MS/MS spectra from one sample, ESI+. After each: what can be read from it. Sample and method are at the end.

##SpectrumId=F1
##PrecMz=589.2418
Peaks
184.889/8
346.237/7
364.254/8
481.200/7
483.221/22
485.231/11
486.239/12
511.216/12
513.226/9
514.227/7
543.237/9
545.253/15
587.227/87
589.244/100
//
Losses from the precursor: CO2 to 545.253, CH2O2 to 543.237. No confident formula. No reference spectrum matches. Observed at 9.9 min.

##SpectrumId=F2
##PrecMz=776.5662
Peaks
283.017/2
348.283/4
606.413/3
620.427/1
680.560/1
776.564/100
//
Probably HexCer 37:3;O3, C43H79NO9, as [M+Na]+. Another ion of the same compound would help confirm this. Observed at 9.9 min.
Fragment ions: 348.283 C26H36+• | 606.413 C33H59NaO8+• | 620.427 C34H61NaO8+• | 680.560 C42H75NNaO4+ (loss of CH4O5) | 776.564 precursor

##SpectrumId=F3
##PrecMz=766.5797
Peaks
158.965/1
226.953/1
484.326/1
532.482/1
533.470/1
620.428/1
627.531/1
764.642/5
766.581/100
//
The ion is C42H81NNaO9+. Another ion of the same compound would help confirm this. Observed at 10.4 min.

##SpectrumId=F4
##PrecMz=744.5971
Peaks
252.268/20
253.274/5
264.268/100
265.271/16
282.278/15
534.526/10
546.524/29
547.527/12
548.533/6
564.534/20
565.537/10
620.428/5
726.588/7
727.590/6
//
The ion is C42H82NO9+. Observed at 10.4 min.

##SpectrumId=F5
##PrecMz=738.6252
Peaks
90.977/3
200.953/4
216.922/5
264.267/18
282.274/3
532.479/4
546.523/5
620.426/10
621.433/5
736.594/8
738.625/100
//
Best ion formula, uncertain: C44H84NO7+. Observed at 10.5 min.

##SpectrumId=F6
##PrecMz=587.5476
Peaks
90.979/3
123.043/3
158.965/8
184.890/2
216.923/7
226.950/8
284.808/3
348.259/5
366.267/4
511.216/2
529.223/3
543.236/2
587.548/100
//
Reads as inorganic or metal-containing ion. A better scan would help confirm this. Observed at 10.7 min.

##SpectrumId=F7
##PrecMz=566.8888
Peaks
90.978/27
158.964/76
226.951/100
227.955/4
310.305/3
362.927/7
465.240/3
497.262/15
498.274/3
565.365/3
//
Reads as inorganic or metal-containing ion. Observed at 11.4 min.

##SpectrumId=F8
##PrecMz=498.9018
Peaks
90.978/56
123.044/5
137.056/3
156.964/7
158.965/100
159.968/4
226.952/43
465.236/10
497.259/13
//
Probably not a sample metabolite as such: salt cluster ion, C7H3O10F6Na6+. Observed at 11.5 min.

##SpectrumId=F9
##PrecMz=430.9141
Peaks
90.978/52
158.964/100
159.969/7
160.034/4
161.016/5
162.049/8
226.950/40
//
Probably not a sample metabolite as such: salt cluster ion, C6H6O12Na7+. Observed at 11.7 min.

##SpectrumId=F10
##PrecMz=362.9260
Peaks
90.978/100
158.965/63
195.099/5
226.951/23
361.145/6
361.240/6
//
Reads as inorganic or metal-containing ion. Observed at 11.9 min.

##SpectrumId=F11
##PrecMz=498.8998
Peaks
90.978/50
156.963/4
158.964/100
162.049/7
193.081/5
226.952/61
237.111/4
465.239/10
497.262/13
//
Probably not a sample metabolite as such: salt cluster ion, C7H3O10F6Na6+. Observed at 12.0 min.

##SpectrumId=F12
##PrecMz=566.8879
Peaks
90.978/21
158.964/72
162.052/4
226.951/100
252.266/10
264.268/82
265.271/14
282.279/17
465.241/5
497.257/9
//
Reads as inorganic or metal-containing ion. Observed at 12.0 min.

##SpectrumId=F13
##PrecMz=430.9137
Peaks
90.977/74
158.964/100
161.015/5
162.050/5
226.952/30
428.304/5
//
Probably not a sample metabolite as such: salt cluster ion, C6H6O12Na7+. Observed at 12.2 min.

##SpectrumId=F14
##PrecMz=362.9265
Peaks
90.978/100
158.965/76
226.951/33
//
Probably not a sample metabolite as such: salt cluster ion, C5H5O10Na6+. Observed at 12.4 min.

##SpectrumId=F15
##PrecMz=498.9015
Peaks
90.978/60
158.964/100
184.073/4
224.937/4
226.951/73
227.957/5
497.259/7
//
Probably not a sample metabolite as such: salt cluster ion, C7H3O10F6Na6+. Observed at 12.5 min.

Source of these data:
Sample origin: Kyphosus hawaiiensis
Instrument: maXis
Study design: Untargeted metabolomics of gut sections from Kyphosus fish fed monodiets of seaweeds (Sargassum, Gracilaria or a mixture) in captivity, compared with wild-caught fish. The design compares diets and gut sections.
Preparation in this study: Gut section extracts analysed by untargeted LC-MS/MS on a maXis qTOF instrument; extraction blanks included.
Setting: farmed
Material: gut (foregut or midgut)
Treatment: Sargassum diet
Dataset: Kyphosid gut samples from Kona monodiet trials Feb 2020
